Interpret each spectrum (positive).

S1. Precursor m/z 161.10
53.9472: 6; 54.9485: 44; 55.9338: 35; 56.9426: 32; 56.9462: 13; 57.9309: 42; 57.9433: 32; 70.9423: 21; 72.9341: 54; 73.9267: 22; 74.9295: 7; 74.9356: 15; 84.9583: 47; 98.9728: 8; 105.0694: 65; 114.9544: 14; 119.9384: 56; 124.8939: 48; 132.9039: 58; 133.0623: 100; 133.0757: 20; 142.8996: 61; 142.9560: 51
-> Likely inorganic or metal-containing ion. A better scan would help confirm this. Confidence 0.78. RT 1.2 min.

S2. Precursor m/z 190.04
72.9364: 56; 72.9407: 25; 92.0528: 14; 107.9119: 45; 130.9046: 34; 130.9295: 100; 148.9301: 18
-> Likely inorganic or metal-containing ion. A better scan would help confirm this. Confidence 0.78. RT 1.2 min.

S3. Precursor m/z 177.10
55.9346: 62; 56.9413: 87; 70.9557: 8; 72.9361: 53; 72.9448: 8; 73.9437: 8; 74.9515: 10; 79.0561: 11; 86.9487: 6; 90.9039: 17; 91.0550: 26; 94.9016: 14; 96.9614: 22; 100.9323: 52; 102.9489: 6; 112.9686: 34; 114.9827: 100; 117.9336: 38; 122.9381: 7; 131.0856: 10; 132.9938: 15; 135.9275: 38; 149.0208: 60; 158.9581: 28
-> Likely inorganic or metal-containing ion. Confidence 0.80. RT 1.2 min.

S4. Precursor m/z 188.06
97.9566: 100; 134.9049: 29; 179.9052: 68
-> Likely inorganic or metal-containing ion. A better scan would help confirm this. Confidence 0.78. RT 1.2 min.

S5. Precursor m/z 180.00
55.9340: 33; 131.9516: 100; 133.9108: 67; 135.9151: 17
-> Likely inorganic or metal-containing ion. A better scan would help confirm this. Confidence 0.78. RT 1.2 min.

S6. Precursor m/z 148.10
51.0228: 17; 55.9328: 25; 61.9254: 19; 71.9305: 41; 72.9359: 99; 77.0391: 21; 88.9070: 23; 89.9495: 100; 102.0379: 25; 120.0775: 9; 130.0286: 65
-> Likely inorganic or metal-containing ion. A better scan would help confirm this. Confidence 0.78. RT 1.2 min.

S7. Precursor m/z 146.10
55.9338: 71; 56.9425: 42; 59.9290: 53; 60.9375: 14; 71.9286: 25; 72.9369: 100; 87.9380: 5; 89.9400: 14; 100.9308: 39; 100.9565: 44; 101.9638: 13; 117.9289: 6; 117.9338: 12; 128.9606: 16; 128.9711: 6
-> Likely inorganic or metal-containing ion. Confidence 0.80. RT 1.2 min.

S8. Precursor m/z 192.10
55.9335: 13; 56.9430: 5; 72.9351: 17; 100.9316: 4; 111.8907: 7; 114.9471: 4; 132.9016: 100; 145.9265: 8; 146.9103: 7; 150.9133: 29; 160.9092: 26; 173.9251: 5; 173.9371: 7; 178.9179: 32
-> Likely inorganic or metal-containing ion. Confidence 0.80. RT 1.2 min.

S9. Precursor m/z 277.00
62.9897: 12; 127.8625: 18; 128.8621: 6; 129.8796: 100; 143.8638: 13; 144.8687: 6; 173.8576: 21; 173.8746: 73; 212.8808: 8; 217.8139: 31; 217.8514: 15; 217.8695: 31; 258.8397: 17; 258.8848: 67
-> Likely inorganic or metal-containing ion. A better scan would help confirm this. Confidence 0.78. The spectrum may be mixed. RT 1.2 min.

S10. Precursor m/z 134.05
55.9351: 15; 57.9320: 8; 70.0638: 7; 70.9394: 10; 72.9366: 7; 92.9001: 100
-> Likely inorganic or metal-containing ion. Confidence 0.80. RT 1.2 min.

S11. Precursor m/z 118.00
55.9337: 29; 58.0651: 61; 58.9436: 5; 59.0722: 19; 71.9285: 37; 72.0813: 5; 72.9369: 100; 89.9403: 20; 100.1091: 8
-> Likely inorganic or metal-containing ion. Confidence 0.80. RT 1.2 min.

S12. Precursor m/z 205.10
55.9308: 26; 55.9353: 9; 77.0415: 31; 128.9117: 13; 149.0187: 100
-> Likely inorganic or metal-containing ion. A better scan would help confirm this. Confidence 0.78. RT 1.2 min.

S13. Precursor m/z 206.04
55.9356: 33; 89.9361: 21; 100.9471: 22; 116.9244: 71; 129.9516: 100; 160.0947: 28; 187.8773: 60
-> Likely inorganic or metal-containing ion. A better scan would help confirm this. Confidence 0.78. RT 1.2 min.

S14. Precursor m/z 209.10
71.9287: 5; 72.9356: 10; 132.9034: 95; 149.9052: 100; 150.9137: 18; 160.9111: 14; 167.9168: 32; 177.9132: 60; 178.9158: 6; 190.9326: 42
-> Likely inorganic or metal-containing ion. Confidence 0.80. RT 1.2 min.

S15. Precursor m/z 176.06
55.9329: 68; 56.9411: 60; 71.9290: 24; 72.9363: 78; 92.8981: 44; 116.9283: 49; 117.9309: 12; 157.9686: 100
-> Likely inorganic or metal-containing ion. Confidence 0.80. RT 1.2 min.

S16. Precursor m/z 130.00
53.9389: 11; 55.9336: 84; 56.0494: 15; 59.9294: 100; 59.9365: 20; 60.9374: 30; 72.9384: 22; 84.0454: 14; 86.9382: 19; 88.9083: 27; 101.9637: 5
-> Likely inorganic or metal-containing ion. Confidence 0.80. RT 1.2 min.

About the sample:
Acquired on: ABI Sciex 5600 TripleTOF
Run type: standard
Sample metadata: chromatography: Reversed phase; ACQUITY UPLC BEH C18 (100 x 2.1mm,1.7um); material: Blood (serum)
Project: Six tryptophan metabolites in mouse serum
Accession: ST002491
